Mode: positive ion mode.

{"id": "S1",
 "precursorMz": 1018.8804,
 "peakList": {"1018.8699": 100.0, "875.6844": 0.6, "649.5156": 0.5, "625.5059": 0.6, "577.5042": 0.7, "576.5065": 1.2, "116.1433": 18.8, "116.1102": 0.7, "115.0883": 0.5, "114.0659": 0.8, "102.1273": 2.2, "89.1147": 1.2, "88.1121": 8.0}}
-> By mass alone: 116.1433 C7H18N+, 102.1273 C6H16N+, 88.1121 C5H14N+. Retention 10.1 min.

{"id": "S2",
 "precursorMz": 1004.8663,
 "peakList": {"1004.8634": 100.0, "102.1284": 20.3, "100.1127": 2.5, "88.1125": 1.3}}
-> Tentative composition C63H115NNaO6+. This ion alone may not settle the call. (p = 0.52). Retention 10.1 min.
Peaks: m/z 88.1125 C5H14N+; m/z 100.1127 C6H14N+; m/z 102.1284 C6H16N+; m/z 1004.8634 C63H115NNaO6+ (precursor)

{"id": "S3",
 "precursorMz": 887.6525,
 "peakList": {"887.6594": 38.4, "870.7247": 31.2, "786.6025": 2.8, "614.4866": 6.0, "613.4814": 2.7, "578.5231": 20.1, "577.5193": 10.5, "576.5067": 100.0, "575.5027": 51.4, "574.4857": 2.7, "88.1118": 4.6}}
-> Tentative composition C55H92KO6+. Retention 9.7 min.
Peaks: m/z 575.5027 C37H67O4+; m/z 576.5067 C39H69K+•; m/z 577.5193 C37H69O4+; m/z 578.5231 C39H71K+•; m/z 887.6594 C55H92KO6+ (precursor)

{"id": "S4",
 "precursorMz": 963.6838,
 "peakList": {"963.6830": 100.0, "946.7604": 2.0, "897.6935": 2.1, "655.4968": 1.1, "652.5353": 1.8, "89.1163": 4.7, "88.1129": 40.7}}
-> Composition C61H96KO6+; not identified further. This ion alone may not settle the call. Retention 9.8 min.

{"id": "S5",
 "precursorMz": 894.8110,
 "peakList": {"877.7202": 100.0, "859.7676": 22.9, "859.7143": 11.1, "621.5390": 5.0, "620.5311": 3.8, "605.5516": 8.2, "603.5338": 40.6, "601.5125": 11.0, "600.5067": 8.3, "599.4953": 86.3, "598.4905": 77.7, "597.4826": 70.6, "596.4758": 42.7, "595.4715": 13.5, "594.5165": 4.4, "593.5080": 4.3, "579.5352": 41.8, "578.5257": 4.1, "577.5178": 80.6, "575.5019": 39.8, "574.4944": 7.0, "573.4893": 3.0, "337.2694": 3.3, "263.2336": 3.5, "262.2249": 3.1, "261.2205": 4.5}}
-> Composition C55H108NO7+; not identified further. A better scan would help confirm this. Retention 9.6 min.

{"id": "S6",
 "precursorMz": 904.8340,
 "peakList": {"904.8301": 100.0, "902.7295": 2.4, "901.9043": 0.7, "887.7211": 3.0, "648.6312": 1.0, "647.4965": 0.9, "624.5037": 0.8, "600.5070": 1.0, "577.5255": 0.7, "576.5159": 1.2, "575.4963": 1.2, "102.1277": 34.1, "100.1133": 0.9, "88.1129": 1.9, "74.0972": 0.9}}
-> Tentative composition C57H110NO6+. A better scan would help confirm this. (p = 0.70). Retention 10.1 min.

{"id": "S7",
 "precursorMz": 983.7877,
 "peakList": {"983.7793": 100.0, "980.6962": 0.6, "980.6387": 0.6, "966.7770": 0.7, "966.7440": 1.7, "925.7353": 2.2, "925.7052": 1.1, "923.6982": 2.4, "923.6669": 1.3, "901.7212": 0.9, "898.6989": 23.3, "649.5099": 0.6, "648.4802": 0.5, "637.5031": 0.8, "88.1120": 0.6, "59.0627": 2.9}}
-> Tentative composition C63H103N2O6+. This ion alone may not settle the call. Retention 9.8 min.

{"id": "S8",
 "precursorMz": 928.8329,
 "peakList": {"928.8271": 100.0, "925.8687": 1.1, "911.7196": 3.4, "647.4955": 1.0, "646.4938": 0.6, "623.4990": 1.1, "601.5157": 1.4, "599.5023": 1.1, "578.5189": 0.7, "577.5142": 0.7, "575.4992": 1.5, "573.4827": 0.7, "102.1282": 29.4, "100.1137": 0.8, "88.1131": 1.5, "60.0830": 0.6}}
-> By mass alone: 102.1282 C6H16N+, 88.1131 C5H14N+. Retention 10.0 min.

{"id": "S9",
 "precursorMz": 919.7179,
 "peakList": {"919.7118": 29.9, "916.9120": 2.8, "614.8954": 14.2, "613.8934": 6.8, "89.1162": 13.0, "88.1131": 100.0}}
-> Tentative composition C57H100KO6+. This ion alone may not settle the call. Retention 10.3 min.

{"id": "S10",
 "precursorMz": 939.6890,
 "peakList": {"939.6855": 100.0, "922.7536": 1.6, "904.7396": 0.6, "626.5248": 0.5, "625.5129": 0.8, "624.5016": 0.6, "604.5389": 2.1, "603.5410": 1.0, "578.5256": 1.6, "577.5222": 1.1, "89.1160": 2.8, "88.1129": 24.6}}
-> Tentative composition C59H96KO6+. This ion alone may not settle the call. Retention 9.9 min.

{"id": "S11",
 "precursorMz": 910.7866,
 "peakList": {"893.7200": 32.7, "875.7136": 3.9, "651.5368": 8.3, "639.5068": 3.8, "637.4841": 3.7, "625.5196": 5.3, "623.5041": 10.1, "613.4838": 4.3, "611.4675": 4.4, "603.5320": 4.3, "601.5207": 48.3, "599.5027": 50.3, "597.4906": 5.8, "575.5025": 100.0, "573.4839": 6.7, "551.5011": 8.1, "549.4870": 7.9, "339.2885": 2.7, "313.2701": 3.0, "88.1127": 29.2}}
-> Tentative composition C58H104NO6+. A better scan would help confirm this. (p = 0.76). Retention 9.6 min.
Peaks: m/z 549.4870 C35H65O4+; m/z 551.5011 C35H67O4+; m/z 575.5025 C37H67O4+; m/z 597.4906 C39H65O4+; m/z 599.5027 C39H67O4+; m/z 601.5207 C39H69O4+; m/z 603.5320 C39H71O4+; m/z 611.4675 C39H63O5+; m/z 613.4838 C39H65O5+; m/z 623.5041 C41H67O4+; m/z 625.5196 C41H69O4+; m/z 651.5368 C43H71O4+

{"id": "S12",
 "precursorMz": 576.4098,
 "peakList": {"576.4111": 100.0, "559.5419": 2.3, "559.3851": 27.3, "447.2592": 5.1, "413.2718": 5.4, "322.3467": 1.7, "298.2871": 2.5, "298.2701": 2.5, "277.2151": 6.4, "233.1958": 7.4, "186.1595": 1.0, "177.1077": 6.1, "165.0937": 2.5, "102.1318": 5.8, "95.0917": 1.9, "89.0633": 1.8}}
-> Tentative composition C30H58NO9+. The call may need more than this one scan. (p = 0.55). Retention 9.6 min.
Peaks: m/z 277.2151 C18H29O2+; m/z 322.3467 C22H44N+; m/z 447.2592 C22H39O9+; m/z 559.3851 C30H55O9+ (NH3 lost); m/z 576.4111 C30H58NO9+ (precursor)
Structure candidates for C30H54O9 [M+NH4]+, most likely first: Anapoe-X-114, CC(C)(C)CC(C)(C)c1ccc(OCCOCCOCCOCCOCCOCCOCCOCCO)cc1, p=0.20; CCCCCCCCc1ccc(OCCOCCOCCOCCOCCOCCOCCOCCO)cc1, p=0.13; not listed, p=0.67

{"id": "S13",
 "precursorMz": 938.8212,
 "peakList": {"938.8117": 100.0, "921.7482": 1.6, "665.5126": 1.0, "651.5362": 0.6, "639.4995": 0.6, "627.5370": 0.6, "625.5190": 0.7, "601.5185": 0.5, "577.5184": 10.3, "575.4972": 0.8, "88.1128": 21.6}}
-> Composition C60H108NO6+; not identified further. Likely class: Glycerolipids. A better scan would help confirm this. (p = 0.96). Retention 9.8 min.
Peaks: m/z 577.5184 C37H69O4+; m/z 938.8117 C60H108NO6+ (precursor)

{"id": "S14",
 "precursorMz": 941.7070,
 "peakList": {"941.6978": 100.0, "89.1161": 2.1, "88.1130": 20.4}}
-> Tentative composition C59H98KO6+. This ion alone may not settle the call. Retention 10.0 min.

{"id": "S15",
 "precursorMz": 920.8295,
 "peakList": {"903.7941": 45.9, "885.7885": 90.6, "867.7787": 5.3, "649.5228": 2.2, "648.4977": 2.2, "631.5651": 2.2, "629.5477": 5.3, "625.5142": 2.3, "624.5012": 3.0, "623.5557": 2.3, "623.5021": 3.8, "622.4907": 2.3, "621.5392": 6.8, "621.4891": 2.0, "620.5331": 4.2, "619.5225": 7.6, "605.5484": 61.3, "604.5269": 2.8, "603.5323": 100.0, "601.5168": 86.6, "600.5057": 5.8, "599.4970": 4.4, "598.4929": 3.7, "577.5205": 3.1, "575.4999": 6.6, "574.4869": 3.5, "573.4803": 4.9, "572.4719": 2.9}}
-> Tentative composition C57H110NO7+. Retention 9.7 min.
Peaks: m/z 603.5323 C39H71O4+; m/z 605.5484 C39H73O4+; m/z 867.7787 C57H103O5+ (2 H2O + NH3 lost); m/z 885.7885 C57H105O6+ (H2O + NH3 lost)

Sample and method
Organism: Rattus norvegicus
Sex: Female
Strain: low responder to training (LRT)
Method: RP LC-QTOF
Time: 106 week of age
Material: plasma
Treatment: untrained control
Data set: Metabolomics Workbench ST000759 - GNPS - Age and exercise effect on metabolomics in rats
MassIVE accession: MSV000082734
